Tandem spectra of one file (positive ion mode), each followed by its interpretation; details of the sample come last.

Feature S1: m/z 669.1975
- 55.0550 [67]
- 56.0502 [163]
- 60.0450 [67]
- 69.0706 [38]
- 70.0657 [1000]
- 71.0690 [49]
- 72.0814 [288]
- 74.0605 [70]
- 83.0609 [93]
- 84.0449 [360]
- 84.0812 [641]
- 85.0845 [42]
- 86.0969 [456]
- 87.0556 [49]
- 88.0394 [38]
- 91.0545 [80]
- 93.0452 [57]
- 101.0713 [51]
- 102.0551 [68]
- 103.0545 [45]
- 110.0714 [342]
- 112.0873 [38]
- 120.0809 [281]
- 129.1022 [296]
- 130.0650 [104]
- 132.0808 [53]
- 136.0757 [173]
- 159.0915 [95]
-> Fragments with one fitting formula: 159.0915 C10H11N2+, 132.0808 C9H10N+, 130.0650 C9H8N+, 120.0809 C8H10N+, 110.0714 C5H8N3+, 102.0551 C4H8NO2+, 101.0713 C4H9N2O+, 93.0452 C5H5N2+, 91.0545 C7H7+, 86.0969 C5H12N+, 84.0812 C5H10N+, 84.0449 C4H6NO+, 83.0609 C4H7N2+, 74.0605 C3H8NO+, 72.0814 C4H10N+, 70.0657 C4H8N+, 60.0450 C2H6NO+, 56.0502 C3H6N+, 55.0550 C4H7+. Possible markers: 120.0809 (phenylalanine immonium), 110.0714 (histidine immonium), 86.0969 (leucine or isoleucine immonium). Retention time: 6.0 min.

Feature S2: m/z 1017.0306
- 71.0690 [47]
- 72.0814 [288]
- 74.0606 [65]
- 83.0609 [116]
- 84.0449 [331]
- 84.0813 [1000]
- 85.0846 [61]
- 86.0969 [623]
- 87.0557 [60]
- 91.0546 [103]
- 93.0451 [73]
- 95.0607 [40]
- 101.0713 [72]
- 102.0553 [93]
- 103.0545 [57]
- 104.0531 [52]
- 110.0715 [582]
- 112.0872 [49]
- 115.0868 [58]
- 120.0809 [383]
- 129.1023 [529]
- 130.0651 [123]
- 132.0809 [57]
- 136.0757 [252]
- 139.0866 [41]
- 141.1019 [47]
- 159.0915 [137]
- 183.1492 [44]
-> Fragments with one fitting formula: 159.0915 C10H11N2+, 132.0809 C9H10N+, 130.0651 C9H8N+, 120.0809 C8H10N+, 115.0868 C5H11N2O+, 110.0715 C5H8N3+, 103.0545 C8H7+, 102.0553 C4H8NO2+, 101.0713 C4H9N2O+, 93.0451 C5H5N2+, 91.0546 C7H7+, 87.0557 C3H7N2O+, 86.0969 C5H12N+, 84.0813 C5H10N+, 84.0449 C4H6NO+, 83.0609 C4H7N2+, 74.0606 C3H8NO+, 72.0814 C4H10N+. Possible markers: 120.0809 (phenylalanine immonium), 110.0715 (histidine immonium), 86.0969 (leucine or isoleucine immonium). Retention time: 6.0 min.

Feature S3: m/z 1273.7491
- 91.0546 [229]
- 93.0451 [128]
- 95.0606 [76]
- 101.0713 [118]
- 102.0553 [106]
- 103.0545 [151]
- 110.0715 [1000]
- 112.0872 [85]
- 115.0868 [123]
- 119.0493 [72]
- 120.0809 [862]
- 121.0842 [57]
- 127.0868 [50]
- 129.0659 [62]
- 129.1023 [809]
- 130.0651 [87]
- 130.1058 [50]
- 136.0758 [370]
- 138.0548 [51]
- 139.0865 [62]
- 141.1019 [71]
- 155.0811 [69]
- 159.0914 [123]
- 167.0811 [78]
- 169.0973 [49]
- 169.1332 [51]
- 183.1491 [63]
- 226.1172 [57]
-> Fragments with one fitting formula: 159.0914 C10H11N2+, 130.0651 C9H8N+, 129.0659 C5H9N2O2+, 120.0809 C8H10N+, 115.0868 C5H11N2O+, 103.0545 C8H7+, 102.0553 C4H8NO2+, 101.0713 C4H9N2O+, 95.0606 C5H7N2+, 93.0451 C5H5N2+, 91.0546 C7H7+. Possible markers: 120.0809 (phenylalanine immonium), 91.0546 (benzyl or tropylium). Retention time: 6.0 min.

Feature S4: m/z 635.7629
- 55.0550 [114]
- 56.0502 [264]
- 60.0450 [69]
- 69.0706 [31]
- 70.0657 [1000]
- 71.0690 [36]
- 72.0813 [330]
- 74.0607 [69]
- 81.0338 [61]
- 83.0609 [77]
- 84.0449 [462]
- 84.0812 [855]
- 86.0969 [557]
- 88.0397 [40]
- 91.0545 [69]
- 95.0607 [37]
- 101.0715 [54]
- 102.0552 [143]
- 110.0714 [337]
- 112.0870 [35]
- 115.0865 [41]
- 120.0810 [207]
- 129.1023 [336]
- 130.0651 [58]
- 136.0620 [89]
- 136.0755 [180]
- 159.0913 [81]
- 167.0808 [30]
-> Fragments with one fitting formula: 159.0913 C10H11N2+, 130.0651 C9H8N+, 120.0810 C8H10N+, 110.0714 C5H8N3+, 102.0552 C4H8NO2+, 101.0715 C4H9N2O+, 91.0545 C7H7+, 86.0969 C5H12N+, 84.0812 C5H10N+, 84.0449 C4H6NO+, 83.0609 C4H7N2+, 81.0338 C5H5O+, 74.0607 C3H8NO+, 72.0813 C4H10N+, 70.0657 C4H8N+, 60.0450 C2H6NO+, 56.0502 C3H6N+, 55.0550 C4H7+. Possible markers: 120.0810 (phenylalanine immonium), 110.0714 (histidine immonium), 86.0969 (leucine or isoleucine immonium). Retention time: 6.0 min.

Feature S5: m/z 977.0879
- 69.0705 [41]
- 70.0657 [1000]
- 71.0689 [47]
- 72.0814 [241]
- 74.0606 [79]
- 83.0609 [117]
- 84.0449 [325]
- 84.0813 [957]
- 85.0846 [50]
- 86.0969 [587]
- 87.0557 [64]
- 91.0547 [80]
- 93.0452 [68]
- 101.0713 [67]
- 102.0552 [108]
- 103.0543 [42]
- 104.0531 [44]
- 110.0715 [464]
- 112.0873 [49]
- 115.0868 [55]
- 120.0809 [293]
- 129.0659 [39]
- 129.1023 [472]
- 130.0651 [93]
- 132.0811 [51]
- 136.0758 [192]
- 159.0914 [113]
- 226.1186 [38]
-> Fragments with one fitting formula: 159.0914 C10H11N2+, 132.0811 C9H10N+, 130.0651 C9H8N+, 120.0809 C8H10N+, 115.0868 C5H11N2O+, 102.0552 C4H8NO2+, 101.0713 C4H9N2O+, 93.0452 C5H5N2+, 91.0547 C7H7+, 87.0557 C3H7N2O+, 86.0969 C5H12N+, 84.0813 C5H10N+, 84.0449 C4H6NO+, 83.0609 C4H7N2+, 74.0606 C3H8NO+, 72.0814 C4H10N+, 70.0657 C4H8N+. Possible markers: 120.0809 (phenylalanine immonium), 86.0969 (leucine or isoleucine immonium), 84.0813 (lysine or pipecolate immonium). Retention time: 6.0 min.

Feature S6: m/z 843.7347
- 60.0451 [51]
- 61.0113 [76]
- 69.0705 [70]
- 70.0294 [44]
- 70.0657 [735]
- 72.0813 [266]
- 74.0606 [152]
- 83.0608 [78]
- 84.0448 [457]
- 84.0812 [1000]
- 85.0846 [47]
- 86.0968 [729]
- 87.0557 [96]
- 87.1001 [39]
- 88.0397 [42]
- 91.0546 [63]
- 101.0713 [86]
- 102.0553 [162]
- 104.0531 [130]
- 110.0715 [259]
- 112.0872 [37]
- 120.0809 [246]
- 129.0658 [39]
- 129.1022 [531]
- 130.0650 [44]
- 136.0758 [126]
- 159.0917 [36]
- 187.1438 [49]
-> Fragments with one fitting formula: 120.0809 C8H10N+, 110.0715 C5H8N3+, 102.0553 C4H8NO2+, 101.0713 C4H9N2O+, 91.0546 C7H7+, 87.0557 C3H7N2O+, 86.0968 C5H12N+, 84.0812 C5H10N+, 84.0448 C4H6NO+, 83.0608 C4H7N2+, 74.0606 C3H8NO+, 72.0813 C4H10N+, 70.0657 C4H8N+, 69.0705 C5H9+, 60.0451 C2H6NO+. Possible markers: 120.0809 (phenylalanine immonium), 110.0715 (histidine immonium), 86.0968 (leucine or isoleucine immonium). Retention time: 6.1 min.

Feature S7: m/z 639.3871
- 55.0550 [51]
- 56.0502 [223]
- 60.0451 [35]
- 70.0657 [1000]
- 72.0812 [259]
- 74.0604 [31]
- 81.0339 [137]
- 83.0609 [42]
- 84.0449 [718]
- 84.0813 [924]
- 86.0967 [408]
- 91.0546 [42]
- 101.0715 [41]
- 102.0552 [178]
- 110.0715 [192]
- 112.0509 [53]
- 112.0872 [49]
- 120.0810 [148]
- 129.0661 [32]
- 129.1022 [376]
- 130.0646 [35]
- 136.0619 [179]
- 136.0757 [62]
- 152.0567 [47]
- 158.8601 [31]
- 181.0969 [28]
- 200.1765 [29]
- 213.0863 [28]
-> Fragments with one fitting formula: 120.0810 C8H10N+, 110.0715 C5H8N3+, 102.0552 C4H8NO2+, 86.0967 C5H12N+, 84.0813 C5H10N+, 84.0449 C4H6NO+, 81.0339 C5H5O+, 72.0812 C4H10N+, 70.0657 C4H8N+, 56.0502 C3H6N+, 55.0550 C4H7+. Possible markers: 110.0715 (histidine immonium), 86.0967 (leucine or isoleucine immonium), 84.0813 (lysine or pipecolate immonium). Retention time: 6.1 min.

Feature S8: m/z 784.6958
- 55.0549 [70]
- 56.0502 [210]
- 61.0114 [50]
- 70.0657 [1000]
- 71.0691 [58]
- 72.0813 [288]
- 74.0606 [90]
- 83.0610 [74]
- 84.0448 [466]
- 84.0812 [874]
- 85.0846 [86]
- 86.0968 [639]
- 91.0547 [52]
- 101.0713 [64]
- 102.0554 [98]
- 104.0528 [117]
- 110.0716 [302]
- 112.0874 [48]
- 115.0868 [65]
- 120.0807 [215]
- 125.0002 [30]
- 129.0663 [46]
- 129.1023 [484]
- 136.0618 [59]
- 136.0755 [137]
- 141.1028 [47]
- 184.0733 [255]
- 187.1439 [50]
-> Fragments with one fitting formula: 120.0807 C8H10N+, 115.0868 C5H11N2O+, 102.0554 C4H8NO2+, 101.0713 C4H9N2O+, 91.0547 C7H7+, 86.0968 C5H12N+, 84.0812 C5H10N+, 84.0448 C4H6NO+, 83.0610 C4H7N2+, 74.0606 C3H8NO+, 72.0813 C4H10N+, 70.0657 C4H8N+, 56.0502 C3H6N+, 55.0549 C4H7+. Possible markers: 120.0807 (phenylalanine immonium), 84.0812 (lysine or pipecolate immonium), 84.0448 (glutamate or glutamine fragment). Retention time: 6.2 min.

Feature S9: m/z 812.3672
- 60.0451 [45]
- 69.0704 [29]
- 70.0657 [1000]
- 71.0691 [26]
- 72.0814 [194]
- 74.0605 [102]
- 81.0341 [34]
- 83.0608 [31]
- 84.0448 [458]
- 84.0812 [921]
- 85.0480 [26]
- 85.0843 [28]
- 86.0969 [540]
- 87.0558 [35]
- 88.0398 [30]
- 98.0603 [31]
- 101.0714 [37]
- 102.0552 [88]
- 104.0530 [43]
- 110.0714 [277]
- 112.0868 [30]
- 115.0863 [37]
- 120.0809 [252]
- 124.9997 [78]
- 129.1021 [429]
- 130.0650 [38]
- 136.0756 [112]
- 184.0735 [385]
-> Fragments with one fitting formula: 120.0809 C8H10N+, 110.0714 C5H8N3+, 102.0552 C4H8NO2+, 86.0969 C5H12N+, 84.0812 C5H10N+, 84.0448 C4H6NO+, 74.0605 C3H8NO+, 72.0814 C4H10N+, 70.0657 C4H8N+. Possible markers: 120.0809 (phenylalanine immonium), 110.0714 (histidine immonium), 84.0812 (lysine or pipecolate immonium). Retention time: 6.2 min.

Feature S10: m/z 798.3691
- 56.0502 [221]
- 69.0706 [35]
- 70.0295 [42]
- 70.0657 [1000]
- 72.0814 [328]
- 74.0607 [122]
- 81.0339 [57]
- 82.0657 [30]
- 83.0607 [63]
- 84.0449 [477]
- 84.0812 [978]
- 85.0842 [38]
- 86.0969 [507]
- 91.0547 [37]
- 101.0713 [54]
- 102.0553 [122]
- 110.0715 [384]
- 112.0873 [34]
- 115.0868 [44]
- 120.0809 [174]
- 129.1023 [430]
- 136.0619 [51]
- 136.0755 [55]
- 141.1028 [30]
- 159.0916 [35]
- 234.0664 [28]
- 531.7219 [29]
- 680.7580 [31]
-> Fragments with one fitting formula: 120.0809 C8H10N+, 102.0553 C4H8NO2+, 101.0713 C4H9N2O+, 86.0969 C5H12N+, 84.0812 C5H10N+, 84.0449 C4H6NO+, 83.0607 C4H7N2+, 81.0339 C5H5O+, 74.0607 C3H8NO+, 72.0814 C4H10N+, 70.0657 C4H8N+, 56.0502 C3H6N+. Possible markers: 120.0809 (phenylalanine immonium), 86.0969 (leucine or isoleucine immonium), 84.0812 (lysine or pipecolate immonium). Retention time: 6.2 min.

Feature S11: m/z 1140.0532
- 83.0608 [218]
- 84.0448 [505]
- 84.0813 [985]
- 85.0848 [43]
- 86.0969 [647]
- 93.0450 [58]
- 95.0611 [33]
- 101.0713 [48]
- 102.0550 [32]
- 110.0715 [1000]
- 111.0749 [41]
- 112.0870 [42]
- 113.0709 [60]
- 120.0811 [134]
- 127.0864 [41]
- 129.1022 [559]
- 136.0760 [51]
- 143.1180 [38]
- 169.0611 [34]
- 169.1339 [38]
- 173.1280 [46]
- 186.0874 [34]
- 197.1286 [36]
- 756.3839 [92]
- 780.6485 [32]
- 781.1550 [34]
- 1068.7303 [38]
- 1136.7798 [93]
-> Fragments with one fitting formula: 120.0811 C8H10N+, 113.0709 C5H9N2O+, 110.0715 C5H8N3+, 93.0450 C5H5N2+, 86.0969 C5H12N+, 84.0813 C5H10N+, 84.0448 C4H6NO+, 83.0608 C4H7N2+. Possible markers: 110.0715 (histidine immonium), 86.0969 (leucine or isoleucine immonium), 84.0813 (lysine or pipecolate immonium). Retention time: 6.2 min.

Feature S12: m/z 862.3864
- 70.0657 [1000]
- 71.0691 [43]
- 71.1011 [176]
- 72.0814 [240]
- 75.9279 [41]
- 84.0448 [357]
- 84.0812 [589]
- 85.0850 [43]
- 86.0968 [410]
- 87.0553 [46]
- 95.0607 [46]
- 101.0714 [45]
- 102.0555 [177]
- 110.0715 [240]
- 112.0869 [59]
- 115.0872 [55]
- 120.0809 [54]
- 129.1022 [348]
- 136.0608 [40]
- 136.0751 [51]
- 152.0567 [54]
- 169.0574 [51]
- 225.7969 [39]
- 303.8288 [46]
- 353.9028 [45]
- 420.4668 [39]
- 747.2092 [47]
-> Fragments with one fitting formula: 120.0809 C8H10N+, 115.0872 C5H11N2O+, 112.0869 C5H10N3+, 110.0715 C5H8N3+, 102.0555 C4H8NO2+, 86.0968 C5H12N+, 84.0812 C5H10N+, 84.0448 C4H6NO+, 72.0814 C4H10N+, 70.0657 C4H8N+. Possible markers: 110.0715 (histidine immonium), 86.0968 (leucine or isoleucine immonium), 84.0812 (lysine or pipecolate immonium). Retention time: 6.2 min.

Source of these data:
Sample origin: Mus musculus
Acquired on: Q Exactive Plus
Study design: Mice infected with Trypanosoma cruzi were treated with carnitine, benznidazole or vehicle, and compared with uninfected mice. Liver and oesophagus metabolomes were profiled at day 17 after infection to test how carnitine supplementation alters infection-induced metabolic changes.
Time: 17 days after infection
Health: acute Chagas disease
Strain: C3H/HeJ
Method: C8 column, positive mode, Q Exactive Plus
Material: liver
Treatment: infected, carnitine
Data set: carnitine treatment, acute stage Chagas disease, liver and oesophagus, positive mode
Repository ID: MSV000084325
